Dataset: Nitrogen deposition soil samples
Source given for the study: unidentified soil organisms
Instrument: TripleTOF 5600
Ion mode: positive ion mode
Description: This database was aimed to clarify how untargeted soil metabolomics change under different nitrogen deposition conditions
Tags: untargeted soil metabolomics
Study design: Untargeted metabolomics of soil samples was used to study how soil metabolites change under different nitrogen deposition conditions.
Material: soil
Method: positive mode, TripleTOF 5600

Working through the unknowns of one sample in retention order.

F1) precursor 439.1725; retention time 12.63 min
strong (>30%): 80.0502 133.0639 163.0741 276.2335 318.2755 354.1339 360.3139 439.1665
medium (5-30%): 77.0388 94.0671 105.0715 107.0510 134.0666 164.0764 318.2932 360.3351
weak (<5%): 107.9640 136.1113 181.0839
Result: By mass alone: 80.0502 C5H6N+, 77.0388 C6H5+. No formula scored well. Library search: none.

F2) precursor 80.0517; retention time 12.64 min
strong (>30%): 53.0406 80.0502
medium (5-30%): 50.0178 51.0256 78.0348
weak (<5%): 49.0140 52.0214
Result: The ion is C5H6N+.

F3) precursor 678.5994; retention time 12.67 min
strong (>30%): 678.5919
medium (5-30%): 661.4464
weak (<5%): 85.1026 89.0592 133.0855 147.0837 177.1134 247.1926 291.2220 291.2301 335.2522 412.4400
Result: By mass alone: 89.0592 C4H9O2+, 85.1026 C6H13+. No formula scored well. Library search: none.

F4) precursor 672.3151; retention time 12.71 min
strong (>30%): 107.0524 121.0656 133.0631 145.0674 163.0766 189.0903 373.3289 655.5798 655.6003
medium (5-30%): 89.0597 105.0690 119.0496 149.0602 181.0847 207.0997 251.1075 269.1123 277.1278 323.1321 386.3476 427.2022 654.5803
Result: By mass alone: 89.0597 C4H9O2+. No formula scored well. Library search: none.

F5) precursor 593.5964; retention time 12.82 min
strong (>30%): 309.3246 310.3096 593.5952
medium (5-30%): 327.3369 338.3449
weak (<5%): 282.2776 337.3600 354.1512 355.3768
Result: [M+H]+ of C38H76N2O2; probably CCCCCCCCCCCCCCCCCC(=O)NCCNC(=O)CCCCCCCCCCCCCCCCC or a near isomer. Estimated probability 0.74.
Annotated peaks: 593.5952 C38H77N2O2+ precursor; 338.3449 C22H44NO+; 327.3369 C20H43N2O+; 310.3096 C20H40NO+; 309.3246 C20H41N2+
Possible structures for C38H76N2O2 [M+H]+ (probability): CCCCCCCCCCCCCCCCCC(=O)NCCNC(=O)CCCCCCCCCCCCCCCCC: 74%; none of these: 26%

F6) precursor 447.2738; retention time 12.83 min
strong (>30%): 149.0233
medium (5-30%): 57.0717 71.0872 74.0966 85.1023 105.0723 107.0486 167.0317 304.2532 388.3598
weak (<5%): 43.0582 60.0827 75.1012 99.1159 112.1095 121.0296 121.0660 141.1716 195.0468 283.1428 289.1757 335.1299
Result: Ion formula probably C26H39O6+. This ion alone may not settle the call. Estimated probability 0.68.
Annotated peaks: 149.0233 C8H5O3+; 107.0486 C7H7O+; 99.1159 C7H15+; 85.1023 C6H13+

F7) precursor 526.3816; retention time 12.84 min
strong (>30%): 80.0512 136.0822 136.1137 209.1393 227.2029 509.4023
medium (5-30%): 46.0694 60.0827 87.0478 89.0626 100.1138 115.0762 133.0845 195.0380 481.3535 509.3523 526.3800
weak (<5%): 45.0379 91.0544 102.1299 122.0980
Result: Neutral losses: NH3 to 509.3523. By mass alone: 136.1137 C9H14N+. No formula scored well. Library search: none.

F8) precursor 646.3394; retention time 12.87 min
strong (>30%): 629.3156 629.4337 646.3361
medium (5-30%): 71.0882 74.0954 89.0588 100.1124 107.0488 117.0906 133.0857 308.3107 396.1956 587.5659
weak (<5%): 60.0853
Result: Neutral losses: NH3 to 629.3156. By mass alone: 100.1124 C6H14N+, 89.0588 C4H9O2+, 74.0954 C4H12N+. No formula scored well. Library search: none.

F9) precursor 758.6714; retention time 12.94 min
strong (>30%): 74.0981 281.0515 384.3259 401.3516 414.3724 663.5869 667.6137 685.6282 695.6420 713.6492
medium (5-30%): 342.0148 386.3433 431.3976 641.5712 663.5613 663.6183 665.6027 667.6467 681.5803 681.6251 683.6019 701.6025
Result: Neutral losses: CH3NO to 713.6492. No formula scored well. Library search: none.

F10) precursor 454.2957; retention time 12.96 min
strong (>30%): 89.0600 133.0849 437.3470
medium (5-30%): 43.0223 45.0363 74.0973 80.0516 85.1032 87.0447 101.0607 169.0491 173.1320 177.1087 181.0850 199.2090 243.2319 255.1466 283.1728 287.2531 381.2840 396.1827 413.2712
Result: By mass alone: 101.0607 C5H9O2+, 89.0600 C4H9O2+, 87.0447 C4H7O2+, 74.0973 C4H12N+. No formula scored well. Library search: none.

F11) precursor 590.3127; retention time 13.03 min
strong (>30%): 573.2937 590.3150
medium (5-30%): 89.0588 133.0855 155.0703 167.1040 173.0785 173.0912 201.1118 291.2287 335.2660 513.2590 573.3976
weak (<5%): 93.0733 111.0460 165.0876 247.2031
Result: Ion C28H48NO12+, likely [M+NH4]+ of C28H44O12; structure open. Estimated probability 0.85.
Annotated peaks: 590.3150 C28H48NO12+ precursor; 573.2937 C28H45O12+ (loss of NH3); 201.1118 C10H17O4+; 155.0703 C8H11O3+; 133.0855 C6H13O3+; 89.0588 C4H9O2+
Possible structures for C28H44O12 [M+NH4]+ (probability): O=C1CCCCC(=O)OCCCCOC(=O)CCC(=O)OCCCCOC(=O)CCCCC(=O)OCCCCO1 (in silico): 11%; none of these: 89%

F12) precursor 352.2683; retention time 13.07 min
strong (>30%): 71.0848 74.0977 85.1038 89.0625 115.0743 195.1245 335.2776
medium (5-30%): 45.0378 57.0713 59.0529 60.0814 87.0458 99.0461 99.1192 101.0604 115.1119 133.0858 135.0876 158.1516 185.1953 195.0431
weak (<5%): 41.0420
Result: By mass alone: 74.0977 C4H12N+, 71.0848 C5H11+, 60.0814 C3H10N+, 57.0713 C4H9+. No formula scored well. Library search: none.

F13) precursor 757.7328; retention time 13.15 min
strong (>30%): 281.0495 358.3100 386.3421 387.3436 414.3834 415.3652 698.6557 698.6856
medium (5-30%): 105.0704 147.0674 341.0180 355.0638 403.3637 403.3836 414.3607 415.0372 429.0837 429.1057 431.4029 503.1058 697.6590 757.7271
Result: Neutral losses: C3H9N to 698.6557. By mass alone: 105.0704 C8H9+. No formula scored well. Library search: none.

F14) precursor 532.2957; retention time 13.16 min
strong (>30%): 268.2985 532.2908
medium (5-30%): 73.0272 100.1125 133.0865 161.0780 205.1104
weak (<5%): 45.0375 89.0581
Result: By mass alone: 100.1125 C6H14N+, 73.0272 C3H5O2+. No formula scored well. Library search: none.

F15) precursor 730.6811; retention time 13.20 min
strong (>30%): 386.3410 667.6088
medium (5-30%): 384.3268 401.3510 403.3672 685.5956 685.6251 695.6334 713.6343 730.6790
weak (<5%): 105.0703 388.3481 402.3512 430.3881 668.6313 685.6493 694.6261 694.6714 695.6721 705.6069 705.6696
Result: Neutral losses: C2H7N to 685.6251. Formula candidates: C46H88N3O3+ (78% of fragment height). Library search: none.

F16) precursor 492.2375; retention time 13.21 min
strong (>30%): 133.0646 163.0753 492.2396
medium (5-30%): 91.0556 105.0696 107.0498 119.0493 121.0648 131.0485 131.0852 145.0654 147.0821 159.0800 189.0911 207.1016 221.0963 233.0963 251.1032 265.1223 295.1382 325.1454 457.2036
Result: Ion C29H34NO6+, likely [M+NH4]+ of C29H30O6; structure open. Estimated probability 0.95.
Annotated peaks: 492.2396 C29H34NO6+ precursor; 457.2036 C29H29O5+ (loss of H2O + NH3); 325.1454 C20H21O4+; 265.1223 C18H17O2+; 233.0963 C17H13O+; 221.0963 C16H13O+; 207.1016 C12H15O3+; 189.0911 C12H13O2+; 163.0753 C10H11O2+; 159.0800 C11H11O+; 145.0654 C10H9O+; 133.0646 C9H9O+; 131.0852 C10H11+; 131.0485 C9H7O+; 121.0648 C8H9O+; 119.0493 C8H7O+; 107.0498 C7H7O+; 105.0696 C8H9+; 91.0556 C7H7+
Possible structures for C29H30O6 [M+NH4]+ (probability): c1ccc(OCC2CO2)c(Cc2cccc(Cc3ccccc3OCC3CO3)c2OCC2CO2)c1: 9%; CC(c1ccc(OCC2CO2)cc1)(c1ccc(OCC2CO2)cc1)c1ccc(OCC2CO2)cc1: 6%; c1cc(OCC2CO2)ccc1Cc1ccc(Cc2ccc(OCC3CO3)cc2)c(OCC2CO2)c1: 4%; none of these: 81%

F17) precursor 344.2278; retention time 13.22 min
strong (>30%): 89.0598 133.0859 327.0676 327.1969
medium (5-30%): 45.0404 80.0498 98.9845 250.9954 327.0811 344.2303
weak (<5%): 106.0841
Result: Ion formula probably C14H34NO8+. This spectrum alone may not be enough to confirm it.

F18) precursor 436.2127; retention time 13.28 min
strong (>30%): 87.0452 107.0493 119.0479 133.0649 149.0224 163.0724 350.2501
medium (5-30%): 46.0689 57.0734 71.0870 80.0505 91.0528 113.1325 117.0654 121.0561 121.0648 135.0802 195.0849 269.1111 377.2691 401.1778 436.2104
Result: Neutral losses: H2O + NH3 to 401.1778. By mass alone: 113.1325 C8H17+, 87.0452 C4H7O2+, 80.0505 C5H6N+, 71.0870 C5H11+. No formula scored well. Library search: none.

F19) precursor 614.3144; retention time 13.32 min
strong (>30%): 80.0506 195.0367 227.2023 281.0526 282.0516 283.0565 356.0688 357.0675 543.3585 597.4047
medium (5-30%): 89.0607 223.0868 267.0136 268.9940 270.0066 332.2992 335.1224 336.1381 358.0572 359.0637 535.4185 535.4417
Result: By mass alone: 89.0607 C4H9O2+, 80.0506 C5H6N+. No formula scored well. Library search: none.

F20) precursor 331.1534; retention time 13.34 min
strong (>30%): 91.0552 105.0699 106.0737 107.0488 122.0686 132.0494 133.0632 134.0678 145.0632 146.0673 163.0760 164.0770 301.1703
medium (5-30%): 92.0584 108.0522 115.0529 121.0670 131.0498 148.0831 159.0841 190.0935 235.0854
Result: Ion C19H23O5+, likely [M+H]+ of C19H22O5; structure open.

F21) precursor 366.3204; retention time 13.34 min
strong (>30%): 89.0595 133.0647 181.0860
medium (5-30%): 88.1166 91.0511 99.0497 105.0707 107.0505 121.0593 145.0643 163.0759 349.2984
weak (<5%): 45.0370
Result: By mass alone: 105.0707 C8H9+, 89.0595 C4H9O2+. No formula scored well. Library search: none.

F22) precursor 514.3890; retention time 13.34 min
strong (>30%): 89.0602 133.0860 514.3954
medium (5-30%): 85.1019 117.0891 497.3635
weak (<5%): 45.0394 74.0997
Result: Neutral losses: NH3 to 497.3635. By mass alone: 89.0602 C4H9O2+, 85.1019 C6H13+. No formula scored well. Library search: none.
